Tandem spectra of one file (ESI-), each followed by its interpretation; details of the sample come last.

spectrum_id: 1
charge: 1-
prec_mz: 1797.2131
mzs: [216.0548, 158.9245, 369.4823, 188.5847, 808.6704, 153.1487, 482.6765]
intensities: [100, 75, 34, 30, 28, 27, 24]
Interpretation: Tentative composition C94H177N2O25P2-. The selected precursor is its M+1 isotope peak. Elutes at 939 s.

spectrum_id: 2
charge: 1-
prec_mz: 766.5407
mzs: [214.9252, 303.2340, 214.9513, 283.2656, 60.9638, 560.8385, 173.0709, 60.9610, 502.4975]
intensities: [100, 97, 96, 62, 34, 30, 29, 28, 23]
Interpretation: Tentative composition C43H77NO8P-. This scan alone may not settle the call. Some main peaks are unassigned, so the spectrum may be mixed. Elutes at 942 s.

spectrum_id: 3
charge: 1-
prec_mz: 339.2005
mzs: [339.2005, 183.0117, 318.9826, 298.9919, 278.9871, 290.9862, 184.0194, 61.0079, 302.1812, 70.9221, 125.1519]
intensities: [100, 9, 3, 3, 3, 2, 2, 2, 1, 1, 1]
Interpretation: Ion C19H31O3S-, likely [M-H]- of C19H32O3S; structure open. Elutes at 944 s.

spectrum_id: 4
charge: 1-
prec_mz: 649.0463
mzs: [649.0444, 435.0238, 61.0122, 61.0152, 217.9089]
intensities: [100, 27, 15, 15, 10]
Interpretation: Reads as inorganic or metal-containing ion. This scan alone may not settle the call. Elutes at 947 s.

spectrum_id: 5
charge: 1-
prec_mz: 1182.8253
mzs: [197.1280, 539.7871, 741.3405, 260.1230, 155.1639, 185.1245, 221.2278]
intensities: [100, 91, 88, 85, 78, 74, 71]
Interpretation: Tentative composition C62H108N11O11-. Another ion of the same compound would help confirm this. Elutes at 948 s.

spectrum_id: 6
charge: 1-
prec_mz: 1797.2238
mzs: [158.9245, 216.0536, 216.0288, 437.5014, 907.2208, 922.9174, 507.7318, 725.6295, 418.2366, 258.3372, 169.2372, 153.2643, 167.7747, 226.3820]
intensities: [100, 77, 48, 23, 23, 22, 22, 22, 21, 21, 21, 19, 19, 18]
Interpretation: Tentative composition C94H177N2O25P2-. The selected precursor is its M+1 isotope peak. Elutes at 950 s.

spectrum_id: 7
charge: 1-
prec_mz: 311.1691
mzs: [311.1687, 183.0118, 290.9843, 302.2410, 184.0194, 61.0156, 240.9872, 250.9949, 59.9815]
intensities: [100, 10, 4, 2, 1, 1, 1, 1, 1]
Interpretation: Ion C17H27O3S-, likely [M-H]- of C17H28O3S; structure open. Elutes at 951 s.

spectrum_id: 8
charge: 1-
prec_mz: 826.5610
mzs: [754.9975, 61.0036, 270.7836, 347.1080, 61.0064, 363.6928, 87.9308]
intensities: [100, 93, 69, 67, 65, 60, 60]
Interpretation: Tentative composition C45H81NO10P-. Some main peaks are unassigned, so the spectrum may be mixed. Elutes at 954 s.

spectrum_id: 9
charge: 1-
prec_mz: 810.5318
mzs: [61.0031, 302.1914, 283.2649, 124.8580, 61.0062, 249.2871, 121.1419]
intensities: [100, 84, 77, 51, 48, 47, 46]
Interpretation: Composition C44H77NO10P-; not identified further. This scan alone may not settle the call. Some main peaks are unassigned, so the spectrum may be mixed. Elutes at 955 s.

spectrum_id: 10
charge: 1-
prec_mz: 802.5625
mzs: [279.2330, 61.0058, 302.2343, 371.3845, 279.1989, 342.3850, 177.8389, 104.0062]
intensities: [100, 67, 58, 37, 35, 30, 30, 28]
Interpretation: Assigned ions: 302.2343 C16H32NO4-, 279.2330 C18H31O2-. Tentatively the lipid PC 34:2 (C42H80NO8P, [M+HCOO]-). Elutes at 959 s.

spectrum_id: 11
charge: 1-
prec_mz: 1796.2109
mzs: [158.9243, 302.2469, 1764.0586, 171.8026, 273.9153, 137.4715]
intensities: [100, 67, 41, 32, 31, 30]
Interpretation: Tentative composition C94H177N2O25P2-. Some main peaks are unassigned, so the spectrum may be mixed. Elutes at 961 s.

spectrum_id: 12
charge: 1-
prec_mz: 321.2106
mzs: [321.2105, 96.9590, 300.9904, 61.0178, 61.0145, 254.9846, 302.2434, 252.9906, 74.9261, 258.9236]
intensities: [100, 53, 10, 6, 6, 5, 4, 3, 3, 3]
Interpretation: Ion C16H33O4S-, likely [M-H]- of C16H34O4S; structure open. Elutes at 963 s.

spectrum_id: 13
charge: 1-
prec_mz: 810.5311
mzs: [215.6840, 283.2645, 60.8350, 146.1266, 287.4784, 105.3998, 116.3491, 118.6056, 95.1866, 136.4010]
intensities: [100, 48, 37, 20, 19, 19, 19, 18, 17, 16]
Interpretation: Tentative composition C44H77NO10P-. This scan alone may not settle the call. Some main peaks are unassigned, so the spectrum may be mixed. Elutes at 966 s.

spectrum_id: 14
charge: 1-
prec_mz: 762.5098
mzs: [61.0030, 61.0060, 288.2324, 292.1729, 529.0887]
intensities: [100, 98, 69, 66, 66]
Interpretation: Tentative composition C43H73NO8P-. This scan alone may not settle the call. Some main peaks are unassigned, so the spectrum may be mixed. Elutes at 966 s.

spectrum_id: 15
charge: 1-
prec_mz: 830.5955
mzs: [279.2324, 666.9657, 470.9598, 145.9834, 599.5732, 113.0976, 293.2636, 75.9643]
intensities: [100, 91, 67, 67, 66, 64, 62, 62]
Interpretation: Tentative composition C45H85NO10P-. This scan alone may not settle the call. Elutes at 969 s.

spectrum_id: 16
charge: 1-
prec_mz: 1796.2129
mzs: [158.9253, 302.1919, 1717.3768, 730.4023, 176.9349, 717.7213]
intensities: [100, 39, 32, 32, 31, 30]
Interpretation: Tentative composition C94H177N2O25P2-. Some main peaks are unassigned, so the spectrum may be mixed. Elutes at 972 s.

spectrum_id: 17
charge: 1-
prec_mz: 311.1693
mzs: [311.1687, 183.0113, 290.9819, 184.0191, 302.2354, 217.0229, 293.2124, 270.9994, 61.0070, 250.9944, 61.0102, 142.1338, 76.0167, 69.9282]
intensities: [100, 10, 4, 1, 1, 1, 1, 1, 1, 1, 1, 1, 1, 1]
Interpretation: Ion C17H27O3S-, likely [M-H]- of C17H28O3S; structure open. Elutes at 973 s.

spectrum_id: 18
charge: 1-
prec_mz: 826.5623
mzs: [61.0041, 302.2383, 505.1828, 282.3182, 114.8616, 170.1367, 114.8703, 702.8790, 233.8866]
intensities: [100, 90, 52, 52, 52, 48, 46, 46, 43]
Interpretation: Tentative composition C45H81NO10P-. This scan alone may not settle the call. Some main peaks are unassigned, so the spectrum may be mixed. Elutes at 976 s.

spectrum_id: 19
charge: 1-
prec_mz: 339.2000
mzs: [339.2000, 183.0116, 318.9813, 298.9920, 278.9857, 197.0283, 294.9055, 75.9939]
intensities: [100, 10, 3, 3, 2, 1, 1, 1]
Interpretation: Ion C19H31O3S-, likely [M-H]- of C19H32O3S; structure open. Elutes at 977 s.

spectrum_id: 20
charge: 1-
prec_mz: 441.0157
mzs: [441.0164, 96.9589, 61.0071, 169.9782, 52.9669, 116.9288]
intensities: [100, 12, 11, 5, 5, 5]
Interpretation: Reads as inorganic or metal-containing ion. Elutes at 977 s.

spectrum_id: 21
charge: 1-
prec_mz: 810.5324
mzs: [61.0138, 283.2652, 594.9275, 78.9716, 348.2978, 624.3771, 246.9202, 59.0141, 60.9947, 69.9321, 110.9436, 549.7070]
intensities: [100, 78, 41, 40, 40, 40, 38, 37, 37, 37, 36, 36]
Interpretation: Tentative composition C44H77NO10P-. This scan alone may not settle the call. Some main peaks are unassigned, so the spectrum may be mixed. Elutes at 977 s.

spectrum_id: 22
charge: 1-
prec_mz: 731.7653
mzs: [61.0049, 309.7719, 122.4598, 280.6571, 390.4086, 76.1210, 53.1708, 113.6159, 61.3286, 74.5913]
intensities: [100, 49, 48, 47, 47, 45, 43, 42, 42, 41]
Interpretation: Tentative composition C50H99O2-. Some main peaks are unassigned, so the spectrum may be mixed. Elutes at 977 s.

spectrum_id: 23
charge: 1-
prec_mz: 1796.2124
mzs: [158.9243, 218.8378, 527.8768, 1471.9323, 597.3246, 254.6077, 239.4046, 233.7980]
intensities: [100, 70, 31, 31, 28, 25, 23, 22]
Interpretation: Tentative composition C94H177N2O25P2-. Some main peaks are unassigned, so the spectrum may be mixed. Elutes at 983 s.

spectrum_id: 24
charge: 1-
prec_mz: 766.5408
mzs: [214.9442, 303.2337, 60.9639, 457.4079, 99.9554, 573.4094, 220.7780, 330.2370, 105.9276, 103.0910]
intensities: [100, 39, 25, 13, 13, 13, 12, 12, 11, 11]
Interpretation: Composition C43H77NO8P-; not identified further. This scan alone may not settle the call. Some main peaks are unassigned, so the spectrum may be mixed. Elutes at 986 s.

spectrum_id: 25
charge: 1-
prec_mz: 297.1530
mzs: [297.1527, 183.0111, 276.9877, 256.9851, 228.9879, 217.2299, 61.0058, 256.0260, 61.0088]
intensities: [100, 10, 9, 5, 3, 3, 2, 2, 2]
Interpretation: Ion C16H25O3S-, likely [M-H]- of C16H26O3S; structure open. Elutes at 986 s.

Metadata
Organism: Mus musculus
Instrument: Thermo Q Exactive HF-X Orbitrap
Preparation in this study: Flash-frozen liver crushed, extracted with water/methanol/MTBE with EquiSplash internal standard, reconstituted in IPA; RP C18 BEH LC, positive/negative switching, top 5 DDA on Q Exactive.
Study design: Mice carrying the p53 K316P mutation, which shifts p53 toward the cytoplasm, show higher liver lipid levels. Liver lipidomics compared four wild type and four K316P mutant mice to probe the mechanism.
Sample metadata: method: reversed phase C18 lipidomics, positive/negative switching; extract: water/methanol/MTBE liquid-liquid partition; strain: C57BL/6J; genotype: p53 K316P mutant; material: liver
Dataset: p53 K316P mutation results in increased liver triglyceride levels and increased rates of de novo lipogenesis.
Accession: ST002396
